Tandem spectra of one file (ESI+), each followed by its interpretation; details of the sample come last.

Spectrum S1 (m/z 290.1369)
290.1358 [0.18] = precursor
243.1504 [0.05]
169.1034 [0.08]
168.1018 [1.00] = C9H14NO2+
150.0885 [0.15]
132.0765 [0.06]
124.1149 [0.04]
119.0465 [0.08]
105.0331 [0.29] = C7H5O+
95.0502 [0.05]
Assignment: Ion formula probably C16H20NO4+. The call may need more than this one scan. (p = 0.66). Retention 73 s.
Possible structures for C16H19NO4 [M+H]+ (probability): Benzoylecgonine, CN1C2CCC1C(C(=O)O)C(OC(=O)c1ccccc1)C2, p=15%; Norcocaine, COC(=O)C1C2CCC(CC1OC(=O)c1ccccc1)N2, p=5%; something else, p=80%

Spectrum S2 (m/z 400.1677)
373.9646 [0.07]
352.2002 [0.12] = C21H26N3O2+ loss of OS
339.2231 [0.11]
331.9521 [0.13]
269.0780 [0.08]
247.1211 [0.15] = C17H15N2+
222.1122 [0.18]
221.1060 [1.00] = C15H13N2+
133.9704 [0.22]
115.9575 [0.26]
Assignment: Likely Quetiapine Sulfoxide, [O-][S+]1c2ccccc2N=C(N2CCN(CCOCCO)CC2)c2ccccc21 (C21H25N3O3S, [M+H]+). A better scan would help confirm this. (p = 0.77). Retention 122 s.
Possible structures for C21H25N3O3S [M+H]+ (probability): Quetiapine Sulfoxide, [O-][S+]1c2ccccc2N=C(N2CCN(CCOCCO)CC2)c2ccccc21, p=77%; [O-][N+]1(CCOCCO)CCN(C2=Nc3ccccc3Sc3ccccc32)CC1, p=3%; something else, p=20%

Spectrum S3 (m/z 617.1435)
617.1458 [1.00] = precursor
558.0144 [0.17]
540.0051 [0.18]
477.9841 [0.11]
413.9740 [0.12]
393.9715 [0.08]
332.1096 [0.09] = C14H20O9+•
331.0976 [0.60] = C12H20NaO9+
309.0320 [0.12]
287.0579 [0.10]
Assignment: [M+Na]+ of C27H30O15; a weak lead is kaempferol-3-O-rutinoside, CC1OC(OCC2OC(Oc3c(-c4ccc(O)cc4)oc4cc(O)cc(O)c4c3=O)C(O)C(O)C2O)C(O)C(O)C1O or something close to it. Likely class: Flavonoids. (p = 0.57). Retention 127 s.
Possible structures for C27H30O15 [M+Na]+ (probability): kaempferol-3-O-rutinoside, CC1OC(OCC2OC(Oc3c(-c4ccc(O)cc4)oc4cc(O)cc(O)c4c3=O)C(O)C(O)C2O)C(O)C(O)C1O, p=57%; Kaempferol-7-O-neohesperidoside, CC1OC(OC2C(Oc3c(-c4ccc(O)cc4)oc4cc(O)cc(O)c4c3=O)OC(CO)C(O)C2O)C(O)C(O)C1O, p=5%; something else, p=38%

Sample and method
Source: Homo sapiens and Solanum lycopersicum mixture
Mass spectrometer: maXis
Study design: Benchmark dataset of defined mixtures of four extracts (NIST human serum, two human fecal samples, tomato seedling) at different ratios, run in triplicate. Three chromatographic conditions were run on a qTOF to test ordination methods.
Sample metadata: serum percent: 20; extract: 70/30 methanol/water, SPE Oasis HLB; material: mixture of human serum (NIST SRM 1950), human fecal extracts and tomato seedling extract
Project: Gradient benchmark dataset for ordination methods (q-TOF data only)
